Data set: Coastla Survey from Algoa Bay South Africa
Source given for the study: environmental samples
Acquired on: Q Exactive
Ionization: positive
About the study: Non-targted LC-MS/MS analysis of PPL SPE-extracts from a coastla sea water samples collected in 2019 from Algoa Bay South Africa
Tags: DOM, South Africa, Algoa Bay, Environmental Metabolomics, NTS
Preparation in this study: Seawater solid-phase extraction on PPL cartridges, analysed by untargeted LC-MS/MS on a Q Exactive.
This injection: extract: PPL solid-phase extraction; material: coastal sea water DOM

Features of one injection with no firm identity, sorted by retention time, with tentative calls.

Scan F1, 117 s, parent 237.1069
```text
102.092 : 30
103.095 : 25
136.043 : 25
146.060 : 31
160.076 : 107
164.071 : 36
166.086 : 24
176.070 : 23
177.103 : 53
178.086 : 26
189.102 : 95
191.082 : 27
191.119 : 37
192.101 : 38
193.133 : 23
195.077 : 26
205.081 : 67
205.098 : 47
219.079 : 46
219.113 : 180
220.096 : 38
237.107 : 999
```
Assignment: Composition C7H14N6NaO2+; not identified further. Another ion of the same compound would help confirm this.

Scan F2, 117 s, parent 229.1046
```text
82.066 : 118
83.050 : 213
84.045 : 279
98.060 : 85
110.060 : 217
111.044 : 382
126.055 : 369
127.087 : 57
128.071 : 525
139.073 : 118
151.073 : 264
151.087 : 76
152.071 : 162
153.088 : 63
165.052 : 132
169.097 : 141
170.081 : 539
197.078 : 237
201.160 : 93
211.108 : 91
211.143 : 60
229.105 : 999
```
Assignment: Best ion formula, uncertain: C9H18NaO5+. The call may need more than this one scan.

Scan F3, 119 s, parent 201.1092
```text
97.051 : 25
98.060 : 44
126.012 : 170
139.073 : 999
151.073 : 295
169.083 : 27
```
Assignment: Best ion formula, uncertain: C6H13N6O2+.
Candidates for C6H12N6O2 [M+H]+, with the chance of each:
  COCNc1nc(N)nc(NCO)n1, p=41%
  other, p=59%

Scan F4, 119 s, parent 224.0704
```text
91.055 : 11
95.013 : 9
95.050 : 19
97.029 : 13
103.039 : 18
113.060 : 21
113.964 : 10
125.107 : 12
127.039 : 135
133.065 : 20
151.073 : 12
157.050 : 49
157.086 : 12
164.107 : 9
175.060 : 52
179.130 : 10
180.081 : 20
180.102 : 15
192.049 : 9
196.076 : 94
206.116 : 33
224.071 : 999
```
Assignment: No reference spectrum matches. No confident formula. Neutral losses: CO to 196.076, CO2 to 180.081. By mass alone: 113.060 C6H9O2+, 103.039 C4H7O3+, 97.029 C5H5O2+, 95.050 C6H7O+, 95.013 C5H3O2+, 91.055 C7H7+.

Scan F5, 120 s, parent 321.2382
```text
84.045 : 23
86.097 : 999 "C5H12N+"
87.045 : 22
102.092 : 20
110.060 : 22
114.092 : 87 "C6H12NO+"
126.055 : 20
127.073 : 25
139.073 : 61
151.073 : 95
153.088 : 58
156.066 : 25
167.081 : 31
180.102 : 179
183.099 : 64
220.154 : 29
246.170 : 30
276.180 : 260 "C13H26NO5+"
303.137 : 37
303.168 : 45
321.238 : 838 "C15H33N2O5+ precursor"
```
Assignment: Best ion formula, uncertain: C15H33N2O5+.

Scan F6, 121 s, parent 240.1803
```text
85.029 : 67 "C4H5O2+"
87.045 : 89 "C4H7O2+"
89.060 : 508 "C4H9O2+"
90.055 : 69
96.081 : 66
99.044 : 68 "C5H7O2+"
111.044 : 60 "C6H7O2+"
133.086 : 302
151.111 : 60 "C10H15O+"
159.065 : 74
166.098 : 148
177.113 : 58 "C8H17O4+"
180.114 : 163
181.098 : 71
182.118 : 79
195.123 : 999 "C8H19O5+"
195.149 : 163
208.110 : 171
212.091 : 138
222.114 : 113
222.147 : 181
223.110 : 97
```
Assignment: C10H26NO5+; most likely C10H22O5 as [M+NH4]+. No structure assigned. Class: Organooxygen compounds. A better scan would help confirm this.
Candidates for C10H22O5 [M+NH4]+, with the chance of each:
  3,6,9,12-Tetraoxatetradecan-1-ol, CCOCCOCCOCCOCCO, p=39%
  other, p=61%

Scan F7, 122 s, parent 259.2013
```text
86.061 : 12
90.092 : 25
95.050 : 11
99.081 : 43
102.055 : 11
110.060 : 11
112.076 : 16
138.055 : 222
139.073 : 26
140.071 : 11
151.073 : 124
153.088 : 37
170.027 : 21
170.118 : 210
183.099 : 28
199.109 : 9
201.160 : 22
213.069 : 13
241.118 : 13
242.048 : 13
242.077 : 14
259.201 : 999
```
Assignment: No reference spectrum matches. No confident formula. By mass alone: 170.118 C9H16NO2+, 112.076 C6H10NO+, 102.055 C4H8NO2+, 99.081 C6H11O+, 90.092 C4H12NO+, 86.061 C4H8NO+.

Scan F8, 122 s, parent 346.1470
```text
139.073 : 7 "C6H12NaO2+"
288.142 : 149 "C11H23NNaO6+"
302.157 : 138 "C12H25NNaO6+"
304.081 : 13
346.147 : 999 "C13H25NNaO8+ precursor"
```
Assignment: C13H25NNaO8+; most likely C13H25NO8 as [M+Na]+. No structure assigned. Another ion of the same compound would help confirm this.

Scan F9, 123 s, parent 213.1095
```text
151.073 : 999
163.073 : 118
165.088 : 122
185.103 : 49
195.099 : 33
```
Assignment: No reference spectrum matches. No confident formula.

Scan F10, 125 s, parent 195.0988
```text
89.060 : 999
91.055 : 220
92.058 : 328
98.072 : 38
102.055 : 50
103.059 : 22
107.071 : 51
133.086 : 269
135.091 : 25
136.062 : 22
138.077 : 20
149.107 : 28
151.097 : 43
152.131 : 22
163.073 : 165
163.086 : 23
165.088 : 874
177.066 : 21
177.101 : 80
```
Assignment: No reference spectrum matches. No confident formula. Neutral losses: CH2O to 165.088, CH4O to 163.073. By mass alone: 133.086 C6H13O3+, 107.071 C4H11O3+, 89.060 C4H9O2+. Possible markers: 133.086 (polyethylene glycol unit), 89.060 (polyethylene glycol unit).

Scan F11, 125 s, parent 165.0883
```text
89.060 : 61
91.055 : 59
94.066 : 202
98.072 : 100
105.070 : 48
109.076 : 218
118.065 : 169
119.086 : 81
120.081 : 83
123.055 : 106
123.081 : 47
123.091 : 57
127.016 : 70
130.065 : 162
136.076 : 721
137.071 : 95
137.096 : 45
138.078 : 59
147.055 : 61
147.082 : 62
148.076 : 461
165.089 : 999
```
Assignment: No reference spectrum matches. No confident formula. By mass alone: 138.078 C5H8N5+, 137.071 C7H9N2O+, 136.076 C8H10NO+, 123.055 C6H7N2O+, 120.081 C8H10N+, 118.065 C8H8N+, 109.076 C6H9N2+, 98.072 C4H8N3+, 94.066 C6H8N+, 91.055 C7H7+, 89.060 C4H9O2+. Possible markers: 136.076 (tyrosine immonium).

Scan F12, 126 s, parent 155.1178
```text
81.070 : 10
85.077 : 8
90.948 : 17
93.070 : 11 "C7H9+"
95.013 : 8
95.050 : 27 "C6H7O+"
95.086 : 47 "C7H11+"
96.045 : 9
96.081 : 8
109.065 : 12 "C7H9O+"
110.097 : 20 "C7H12N+"
113.071 : 8
113.964 : 76
127.050 : 14
127.073 : 54
131.974 : 22
137.060 : 12
137.107 : 123 "C8H13N2+"
138.091 : 264 "C8H12NO+"
139.073 : 52
151.073 : 12
155.118 : 999 "C8H15N2O+ precursor"
```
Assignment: Best ion formula, uncertain: C8H15N2O+.

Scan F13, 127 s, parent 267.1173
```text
98.097 : 31
205.081 : 999 "C6H10N6NaO+"
249.122 : 40
```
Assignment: C8H16N6NaO3+; most likely C8H16N6O3 as [M+Na]+. No structure assigned.
Candidates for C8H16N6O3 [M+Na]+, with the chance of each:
  COCN(COC)c1nc(N)nc(NCO)n1, p=47%
  COCNc1nc(NCO)nc(NCOC)n1, p=10%
  COCNc1nc(N)nc(N(CO)COC)n1, p=5%
  other, p=38%

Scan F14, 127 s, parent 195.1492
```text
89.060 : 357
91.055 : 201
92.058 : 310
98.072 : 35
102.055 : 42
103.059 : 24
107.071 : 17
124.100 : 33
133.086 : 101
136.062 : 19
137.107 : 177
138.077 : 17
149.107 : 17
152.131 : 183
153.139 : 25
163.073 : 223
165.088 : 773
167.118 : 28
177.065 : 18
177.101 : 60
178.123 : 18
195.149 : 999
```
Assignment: Best ion formula, uncertain: C11H19N2O+. Possibly formed in the source.

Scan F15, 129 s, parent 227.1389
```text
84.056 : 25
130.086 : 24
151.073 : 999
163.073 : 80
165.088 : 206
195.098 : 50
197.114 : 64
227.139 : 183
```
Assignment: Best ion formula, uncertain: C11H19N2O3+. A better scan would help confirm this. Much of the strong signal is not assigned to this ion.

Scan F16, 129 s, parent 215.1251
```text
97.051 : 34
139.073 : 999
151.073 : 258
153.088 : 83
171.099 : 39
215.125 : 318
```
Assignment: [M+H]+ of C7H14N6O2; a weak lead is 2-N,4-N-bis(methoxymethyl)-1,3,5-triazine-2,4,6-triamine, COCNc1nc(N)nc(NCOC)n1 or something close to it.
Candidates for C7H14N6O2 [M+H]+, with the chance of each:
  2-N,2-N-bis(methoxymethyl)-1,3,5-triazine-2,4,6-triamine, COCN(COC)c1nc(N)nc(N)n1, p=30%
  2-N,4-N-bis(methoxymethyl)-1,3,5-triazine-2,4,6-triamine, COCNc1nc(N)nc(NCOC)n1, p=30%
  other, p=40%

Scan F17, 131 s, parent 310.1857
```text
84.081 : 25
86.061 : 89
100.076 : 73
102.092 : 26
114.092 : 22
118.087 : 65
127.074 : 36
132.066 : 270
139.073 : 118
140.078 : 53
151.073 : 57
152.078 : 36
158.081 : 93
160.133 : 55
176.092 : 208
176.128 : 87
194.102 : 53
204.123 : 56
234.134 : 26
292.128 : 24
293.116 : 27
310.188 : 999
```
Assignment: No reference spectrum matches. No confident formula. By mass alone: 160.133 C8H18NO2+, 132.066 C5H10NO3+, 118.087 C5H12NO2+, 114.092 C6H12NO+, 102.092 C5H12NO+, 100.076 C5H10NO+, 86.061 C4H8NO+, 84.081 C5H10N+.

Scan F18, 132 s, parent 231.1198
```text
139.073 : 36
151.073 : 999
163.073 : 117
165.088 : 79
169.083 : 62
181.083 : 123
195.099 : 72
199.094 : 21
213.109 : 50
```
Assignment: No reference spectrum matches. No confident formula.

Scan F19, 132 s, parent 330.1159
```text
86.097 : 6 "C5H12N+"
100.076 : 7 "C5H10NO+"
110.060 : 6 "C6H8NO+"
111.005 : 9 "C3H4NaO3+"
112.051 : 11
128.070 : 8 "C6H10NO2+"
136.062 : 7 "C4H10NO4+"
139.073 : 18 "C6H12NaO2+"
168.063 : 23 "C6H11NNaO3+"
170.079 : 14 "C6H13NNaO3+"
176.093 : 29
206.103 : 6 "C8H16NO5+"
217.097 : 6
254.100 : 31 "C10H17NNaO5+"
270.075 : 19
272.110 : 114 "C10H19NNaO6+"
277.106 : 6
286.125 : 21
288.086 : 125
295.117 : 9
313.128 : 8
330.115 : 999 "C12H21NNaO8+ precursor"
```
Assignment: C12H21NNaO8+; most likely C12H21NO8 as [M+Na]+. No structure assigned. Class: Carboxylic acids and derivatives. Another ion of the same compound would help confirm this.

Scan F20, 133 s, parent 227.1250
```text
151.073 : 703
156.102 : 21
158.117 : 28
163.073 : 58 "C6H7N6+"
165.088 : 999 "C6H9N6+"
195.099 : 155 "C7H11N6O+"
197.114 : 39
```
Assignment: Best ion formula, uncertain: C8H15N6O2+. Another ion of the same compound would help confirm this.

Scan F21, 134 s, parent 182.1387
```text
89.060 : 257 "C4H9O2+"
103.076 : 999 "C5H11O2+"
133.086 : 119 "C6H13O3+"
165.112 : 297 "C7H17O4+"
```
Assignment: Likely Triethylene glycol monomethyl ether, COCCOCCOCCO (C7H16O4, [M+NH4]+). Class: Organooxygen compounds.
Candidates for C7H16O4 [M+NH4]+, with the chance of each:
  Triethylene glycol monomethyl ether, COCCOCCOCCO, p=80%
  other, p=20%

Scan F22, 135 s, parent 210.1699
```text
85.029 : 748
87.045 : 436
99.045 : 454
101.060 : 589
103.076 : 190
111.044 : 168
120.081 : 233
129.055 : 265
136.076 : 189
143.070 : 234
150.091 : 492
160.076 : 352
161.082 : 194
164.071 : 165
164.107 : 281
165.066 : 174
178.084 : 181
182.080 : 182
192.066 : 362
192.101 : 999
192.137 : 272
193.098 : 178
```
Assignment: Composition C9H24NO4+; not identified further. A better scan would help confirm this.
